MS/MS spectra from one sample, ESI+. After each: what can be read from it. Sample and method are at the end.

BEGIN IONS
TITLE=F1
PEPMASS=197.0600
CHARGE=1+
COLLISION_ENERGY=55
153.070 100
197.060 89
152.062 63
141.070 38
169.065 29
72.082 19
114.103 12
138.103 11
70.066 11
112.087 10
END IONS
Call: Neutral losses: CO to 169.065, CO2 to 153.070. By mass alone: 141.070 C11H9+, 72.082 C4H10N+, 70.066 C4H8N+. No formula scored well. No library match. Elutes at 926 s.

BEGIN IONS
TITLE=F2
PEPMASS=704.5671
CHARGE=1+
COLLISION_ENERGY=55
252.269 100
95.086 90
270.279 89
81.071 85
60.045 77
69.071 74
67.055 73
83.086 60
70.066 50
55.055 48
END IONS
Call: By mass alone: 95.086 C7H11+, 83.086 C6H11+, 81.071 C6H9+, 70.066 C4H8N+, 69.071 C5H9+, 67.055 C5H7+. No formula scored well. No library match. Elutes at 906 s.

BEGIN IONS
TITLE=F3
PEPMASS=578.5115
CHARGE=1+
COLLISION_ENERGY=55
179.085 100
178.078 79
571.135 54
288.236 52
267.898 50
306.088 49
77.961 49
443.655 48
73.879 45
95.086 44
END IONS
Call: The ion is C34H69NNaO4+. This ion alone may not settle the call. Some main peaks are unassigned, so the spectrum may be mixed. Elutes at 925 s.

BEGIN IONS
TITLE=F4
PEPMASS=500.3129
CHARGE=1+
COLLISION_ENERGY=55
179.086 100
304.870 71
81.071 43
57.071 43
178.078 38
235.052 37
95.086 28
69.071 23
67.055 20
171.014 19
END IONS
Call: Tentative composition C31H43NNaO3+. This ion alone may not settle the call. Elutes at 886 s.
Fragment ions: 57.071: C4H9+ | 67.055: C5H7+ | 69.071: C5H9+ | 81.071: C6H9+ | 95.086: C7H11+ | 178.078: C14H10+• | 179.086: C14H11+

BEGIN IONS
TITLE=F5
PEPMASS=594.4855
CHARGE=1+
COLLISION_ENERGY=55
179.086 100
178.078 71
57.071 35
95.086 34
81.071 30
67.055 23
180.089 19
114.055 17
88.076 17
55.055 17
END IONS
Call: The ion is C34H69KNO4+. This ion alone may not settle the call. Elutes at 892 s.
Fragment ions: 55.055: C4H7+ | 57.071: C4H9+ | 67.055: C5H7+ | 81.071: C6H9+ | 88.076: C4H10NO+ | 95.086: C7H11+ | 114.055: C5H8NO2+

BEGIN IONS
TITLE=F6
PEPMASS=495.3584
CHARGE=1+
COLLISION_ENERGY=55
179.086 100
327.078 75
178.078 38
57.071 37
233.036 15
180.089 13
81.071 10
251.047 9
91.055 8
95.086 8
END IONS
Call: Tentative composition C31H47N2O3+. This ion alone may not settle the call. Elutes at 888 s.
Fragment ions: 57.071: C4H9+ | 81.071: C6H9+ | 91.055: C7H7+ | 95.086: C7H11+ | 178.078: C14H10+• | 179.086: C14H11+

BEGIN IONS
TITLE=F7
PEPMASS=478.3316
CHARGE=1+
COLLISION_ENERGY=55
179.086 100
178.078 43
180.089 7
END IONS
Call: Tentative composition C31H44NO3+. Elutes at 890 s.
Fragment ions: 178.078: C14H10+• | 179.086: C14H11+

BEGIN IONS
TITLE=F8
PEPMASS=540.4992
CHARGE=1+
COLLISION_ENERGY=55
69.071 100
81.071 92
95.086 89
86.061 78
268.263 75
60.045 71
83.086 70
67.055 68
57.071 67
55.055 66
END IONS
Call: A weak lead: Cer 33:0;O4, C33H67NO5, [M+H-H2O]+. Elutes at 925 s.
Fragment ions: 55.055: C4H7+ | 57.071: C4H9+ | 60.045: C2H6NO+ | 67.055: C5H7+ | 69.071: C5H9+ | 81.071: C6H9+ | 83.086: C6H11+ | 86.061: C4H8NO+ | 95.086: C7H11+

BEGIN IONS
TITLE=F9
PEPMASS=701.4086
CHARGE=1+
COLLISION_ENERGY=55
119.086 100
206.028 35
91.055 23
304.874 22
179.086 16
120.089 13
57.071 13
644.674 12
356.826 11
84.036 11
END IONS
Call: By mass alone: 119.086 C9H11+, 91.055 C7H7+. No formula scored well. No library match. Elutes at 905 s.

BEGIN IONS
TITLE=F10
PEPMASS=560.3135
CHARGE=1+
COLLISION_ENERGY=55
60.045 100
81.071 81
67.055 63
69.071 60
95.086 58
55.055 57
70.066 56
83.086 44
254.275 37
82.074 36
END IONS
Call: Tentative composition C33H47KNO4+. This ion alone may not settle the call. The spectrum may be mixed. Elutes at 895 s.
Fragment ions: 55.055: C4H7+ | 60.045: C2H6NO+ | 67.055: C5H7+ | 69.071: C5H9+ | 70.066: C4H8N+ | 81.071: C6H9+ | 83.086: C6H11+ | 95.086: C7H11+

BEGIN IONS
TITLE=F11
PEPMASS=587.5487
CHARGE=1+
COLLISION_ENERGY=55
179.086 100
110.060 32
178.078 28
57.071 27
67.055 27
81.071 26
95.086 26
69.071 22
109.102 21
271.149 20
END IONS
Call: The ion is C36H72N2NaO2+. This ion alone may not settle the call. Elutes at 901 s.

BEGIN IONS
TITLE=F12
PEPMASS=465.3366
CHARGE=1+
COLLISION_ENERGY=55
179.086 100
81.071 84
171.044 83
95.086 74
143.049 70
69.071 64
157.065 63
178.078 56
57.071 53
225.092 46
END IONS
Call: Tentative composition C31H45O3+. Elutes at 888 s.
Fragment ions: 57.071: C4H9+ | 69.071: C5H9+ | 81.071: C6H9+ | 95.086: C7H11+ | 143.049: C10H7O+ | 157.065: C11H9O+ | 171.044: C11H7O2+ | 178.078: C14H10+• | 179.086: C14H11+ | 225.092: C15H13O2+

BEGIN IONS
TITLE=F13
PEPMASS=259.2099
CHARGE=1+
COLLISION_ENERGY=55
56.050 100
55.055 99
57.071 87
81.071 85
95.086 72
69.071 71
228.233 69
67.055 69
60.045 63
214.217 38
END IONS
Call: C14H28NO3+; most likely C14H27NO3 as [M+H]+. No structure assigned. What was isolated is the M+1 isotope of that ion. Elutes at 891 s.

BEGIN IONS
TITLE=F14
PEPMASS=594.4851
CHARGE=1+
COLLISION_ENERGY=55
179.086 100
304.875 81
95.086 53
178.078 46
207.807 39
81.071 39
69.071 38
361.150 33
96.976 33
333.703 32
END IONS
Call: Tentative composition C34H69KNO4+. This ion alone may not settle the call. Some main peaks are unassigned, so the spectrum may be mixed. Elutes at 926 s.

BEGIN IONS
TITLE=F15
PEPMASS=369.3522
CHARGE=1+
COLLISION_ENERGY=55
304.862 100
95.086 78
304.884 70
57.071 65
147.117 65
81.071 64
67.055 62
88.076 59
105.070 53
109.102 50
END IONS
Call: Tentative composition C27H45+. Elutes at 930 s.
Fragment ions: 57.071: C4H9+ | 67.055: C5H7+ | 81.071: C6H9+ | 95.086: C7H11+ | 105.070: C8H9+ | 109.102: C8H13+ | 147.117: C11H15+
Ranked candidates: Cholestan-3-One, CC(C)CCCC(C)C1CCC2C3CCC4CC(=O)CCC4(C)C3CCC12C as [M+H-H2O]+ 0.08 | 9,10-seco-5,7,10(19)-cholestatriene, C=C1CCCCC1=CC=C1CCCC2(C)C1CCC2C(C)CCCC(C)C as [M+H]+ 0.04 | not listed 0.88

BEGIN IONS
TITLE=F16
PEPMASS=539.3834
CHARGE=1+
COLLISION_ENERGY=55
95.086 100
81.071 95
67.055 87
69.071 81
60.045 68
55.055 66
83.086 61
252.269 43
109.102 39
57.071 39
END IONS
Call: C33H51N2O4+; most likely C33H47NO4 as [M+NH4]+. No structure assigned. This scan alone may not settle the call. Elutes at 893 s.
Fragment ions: 55.055: C4H7+ | 57.071: C4H9+ | 60.045: C2H6NO+ | 67.055: C5H7+ | 69.071: C5H9+ | 81.071: C6H9+ | 83.086: C6H11+ | 95.086: C7H11+ | 109.102: C8H13+
Ranked candidates for C33H47NO4 [M+NH4]+: CCCCCCCCCCCCCC=CC(O)C(CO)NC(=O)OCC1c2ccccc2-c2ccccc21 0.31 | 18-(9H-fluoren-9-ylmethoxycarbonylamino)octadecanoic acid, O=C(O)CCCCCCCCCCCCCCCCCNC(=O)OCC1c2ccccc2-c2ccccc21 0.03 | not listed 0.66

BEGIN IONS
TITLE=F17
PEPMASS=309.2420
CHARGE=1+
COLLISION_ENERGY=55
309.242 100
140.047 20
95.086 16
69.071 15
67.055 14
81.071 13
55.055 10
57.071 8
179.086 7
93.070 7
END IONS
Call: C19H33O3+; most likely C19H32O3 as [M+H]+. No structure assigned. This scan alone may not settle the call. Elutes at 918 s.
Fragment ions: 55.055: C4H7+ | 57.071: C4H9+ | 67.055: C5H7+ | 69.071: C5H9+ | 81.071: C6H9+ | 93.070: C7H9+ | 95.086: C7H11+ | 140.047: C7H8O3+• | 309.242: precursor
Ranked candidates for C19H32O3 [M+H]+: CCCCCCCCCCCCCc1cc(OC)cc(=O)o1 (in silico) 0.12 | CCCCCCCCCCCCCc1oc(=O)cc(O)c1C (in silico) 0.05 | Chaetomellic Acid A Anhydride, CCCCCCCCCCCCCCC1=C(C)C(=O)OC1=O 0.03 | not listed 0.80

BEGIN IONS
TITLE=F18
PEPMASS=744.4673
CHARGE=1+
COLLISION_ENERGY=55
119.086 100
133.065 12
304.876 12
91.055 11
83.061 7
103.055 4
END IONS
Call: By mass alone: 133.065 C9H9O+, 119.086 C9H11+, 91.055 C7H7+, 83.061 C4H7N2+. No formula scored well. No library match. Elutes at 917 s.

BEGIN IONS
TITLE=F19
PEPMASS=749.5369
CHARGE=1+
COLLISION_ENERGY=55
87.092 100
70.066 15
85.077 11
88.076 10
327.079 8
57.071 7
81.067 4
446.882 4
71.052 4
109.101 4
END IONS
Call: By mass alone: 88.076 C4H10NO+, 87.092 C4H11N2+, 85.077 C4H9N2+, 70.066 C4H8N+. No formula scored well. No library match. Elutes at 932 s.

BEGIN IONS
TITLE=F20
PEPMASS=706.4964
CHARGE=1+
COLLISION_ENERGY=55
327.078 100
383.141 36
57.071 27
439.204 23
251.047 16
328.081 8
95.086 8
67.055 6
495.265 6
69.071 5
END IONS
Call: By mass alone: 95.086 C7H11+, 69.071 C5H9+, 67.055 C5H7+. No formula scored well. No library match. Elutes at 891 s.

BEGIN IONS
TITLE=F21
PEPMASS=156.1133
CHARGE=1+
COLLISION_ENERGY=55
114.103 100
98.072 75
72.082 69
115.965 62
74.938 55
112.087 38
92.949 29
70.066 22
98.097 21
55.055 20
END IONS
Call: Tentative composition C7H14N3O+. The spectrum may be mixed. Elutes at 904 s.
Fragment ions: 55.055: C4H7+ loss of C3H7N3O | 70.066: C4H8N+ loss of C3H6N2O | 72.082: C4H10N+ loss of C3H4N2O | 98.072: C4H8N3+ loss of C3H6O | 98.097: C6H12N+ loss of CH2N2O | 112.087: C5H10N3+ loss of C2H4O | 114.103: C5H12N3+ loss of C2H2O

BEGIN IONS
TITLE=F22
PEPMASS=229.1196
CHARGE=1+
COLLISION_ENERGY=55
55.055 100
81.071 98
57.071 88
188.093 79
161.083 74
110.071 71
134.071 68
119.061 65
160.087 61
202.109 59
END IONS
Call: Tentative composition C11H13N6+. The call may need more than this one scan. Elutes at 932 s.
Fragment ions: 55.055: C4H7+ loss of C7H6N6 | 57.071: C4H9+ loss of C7H4N6 | 81.071: C6H9+ loss of C5H4N6 | 110.071: C5H8N3+ loss of C6H5N3 | 119.061: C7H7N2+ loss of C4H6N4 | 134.071: C7H8N3+ loss of C4H5N3 | 160.087: C9H10N3+ loss of C2H3N3 | 161.083: C8H9N4+ loss of C3H4N2 | 202.109: C10H12N5+ loss of HCN

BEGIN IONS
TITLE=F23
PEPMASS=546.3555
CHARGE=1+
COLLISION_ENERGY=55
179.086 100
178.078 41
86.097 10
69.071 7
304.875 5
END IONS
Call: By mass alone: 86.097 C5H12N+, 69.071 C5H9+. No formula scored well. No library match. Elutes at 930 s.

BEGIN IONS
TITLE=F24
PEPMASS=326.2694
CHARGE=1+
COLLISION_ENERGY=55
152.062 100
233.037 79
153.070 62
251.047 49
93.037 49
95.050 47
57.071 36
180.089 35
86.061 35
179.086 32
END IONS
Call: Tentative composition C19H36NO3+. Elutes at 899 s.

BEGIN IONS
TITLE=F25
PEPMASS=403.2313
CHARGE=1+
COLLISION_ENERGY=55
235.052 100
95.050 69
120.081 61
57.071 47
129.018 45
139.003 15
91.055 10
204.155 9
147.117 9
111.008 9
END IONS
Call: By mass alone: 120.081 C8H10N+, 111.008 C5H3O3+, 95.050 C6H7O+, 91.055 C7H7+. No formula scored well. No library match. Elutes at 899 s.

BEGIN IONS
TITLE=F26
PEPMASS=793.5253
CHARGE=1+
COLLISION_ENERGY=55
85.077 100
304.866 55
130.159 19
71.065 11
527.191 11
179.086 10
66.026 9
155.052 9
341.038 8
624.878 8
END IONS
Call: By mass alone: 85.077 C4H9N2+. No formula scored well. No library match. Elutes at 915 s.

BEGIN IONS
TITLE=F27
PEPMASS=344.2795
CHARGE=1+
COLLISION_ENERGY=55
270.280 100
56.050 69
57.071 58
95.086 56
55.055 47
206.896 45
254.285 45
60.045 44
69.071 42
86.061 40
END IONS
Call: Tentative composition C19H38NO4+. Elutes at 896 s.
Fragment ions: 55.055: C4H7+ | 56.050: C3H6N+ | 57.071: C4H9+ | 60.045: C2H6NO+ | 69.071: C5H9+ | 86.061: C4H8NO+ | 95.086: C7H11+ | 254.285: C17H36N+ loss of C2H2O4 | 270.280: C17H36NO+ loss of C2H2O3

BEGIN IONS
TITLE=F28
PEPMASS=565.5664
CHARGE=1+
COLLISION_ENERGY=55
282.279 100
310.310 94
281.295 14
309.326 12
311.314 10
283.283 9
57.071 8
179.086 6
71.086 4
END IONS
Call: The ion is C36H73N2O2+. Elutes at 902 s.

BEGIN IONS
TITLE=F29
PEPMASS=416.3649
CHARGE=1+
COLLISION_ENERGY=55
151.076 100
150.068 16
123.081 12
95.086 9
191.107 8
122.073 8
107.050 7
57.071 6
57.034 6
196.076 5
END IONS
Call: By mass alone: 123.081 C8H11O+, 107.050 C7H7O+, 95.086 C7H11+, 57.034 C3H5O+. No formula scored well. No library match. Elutes at 899 s.

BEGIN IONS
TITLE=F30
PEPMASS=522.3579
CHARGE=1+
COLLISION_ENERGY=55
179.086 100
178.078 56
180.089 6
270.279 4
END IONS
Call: Tentative composition C33H48NO4+. Elutes at 898 s.
Fragment ions: 178.078: C14H10+• | 179.086: C14H11+

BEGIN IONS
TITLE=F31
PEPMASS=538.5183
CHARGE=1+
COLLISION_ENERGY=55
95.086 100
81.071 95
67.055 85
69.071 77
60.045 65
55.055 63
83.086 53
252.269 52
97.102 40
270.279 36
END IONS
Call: Formula candidates: C34H68NO3+ (score 0.50, explains 68%). Top candidate: [M+H]+ of C34H67NO3. If C34H68NO3+: peaks explained: 97.102 C7H13+, 95.086 C7H11+, 83.086 C6H11+, 81.071 C6H9+, 69.071 C5H9+, 67.055 C5H7+, 60.045 C2H6NO+, 55.055 C4H7+. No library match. Elutes at 900 s.

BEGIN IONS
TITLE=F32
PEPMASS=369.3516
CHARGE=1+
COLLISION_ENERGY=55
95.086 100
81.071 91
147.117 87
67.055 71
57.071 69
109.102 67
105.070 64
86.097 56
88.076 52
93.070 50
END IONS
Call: By mass alone: 109.102 C8H13+, 105.070 C8H9+, 95.086 C7H11+, 93.070 C7H9+, 88.076 C4H10NO+, 86.097 C5H12N+, 81.071 C6H9+, 67.055 C5H7+. No formula scored well. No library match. Elutes at 886 s.

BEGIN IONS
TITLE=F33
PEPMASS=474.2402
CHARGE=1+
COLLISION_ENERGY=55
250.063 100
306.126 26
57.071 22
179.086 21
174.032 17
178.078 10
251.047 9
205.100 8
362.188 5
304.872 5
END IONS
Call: Tentative composition C28H37KNO3+. This ion alone may not settle the call. Elutes at 886 s.
Fragment ions: 57.071: C4H9+ | 174.032: C8H9KNO+ | 179.086: C14H11+ | 205.100: C11H18KO+ | 250.063: C16H10O3+• | 251.047: C14H12KO2+ | 306.126: C20H18O3+•

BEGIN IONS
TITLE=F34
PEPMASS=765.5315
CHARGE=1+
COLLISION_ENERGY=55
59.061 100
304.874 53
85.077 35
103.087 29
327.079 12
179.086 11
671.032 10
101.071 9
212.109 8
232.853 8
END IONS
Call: By mass alone: 103.087 C4H11N2O+, 101.071 C4H9N2O+, 85.077 C4H9N2+, 59.061 C2H7N2+. No formula scored well. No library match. Elutes at 880 s.

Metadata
Organism: Bacteroides fragilis
MS platform: Thermo Q-Exactive HF
Sample: time: 24 h; method: Fmoc-derivatization-LC-HRMS; treatment: 13C-labelled inulin tracer; material: microbial cells; strain: ATCC 25285
Title: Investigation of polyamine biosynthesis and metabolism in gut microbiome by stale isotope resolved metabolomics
